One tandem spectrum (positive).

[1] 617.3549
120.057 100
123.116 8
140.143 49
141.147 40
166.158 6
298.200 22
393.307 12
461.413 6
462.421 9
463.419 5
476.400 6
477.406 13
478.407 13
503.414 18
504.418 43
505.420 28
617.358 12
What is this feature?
Low-mass fragments fit 140.143 C9H18N+, 123.116 C9H15+. Eluted at 23.0 min.

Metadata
Species: Homo sapiens
Acquired on: LTQ Orbitrap Velos
Method: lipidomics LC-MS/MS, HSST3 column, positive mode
Time: 36 h
Treatment: icMERS-CoV infection
Material: primary lung fibroblasts
Project: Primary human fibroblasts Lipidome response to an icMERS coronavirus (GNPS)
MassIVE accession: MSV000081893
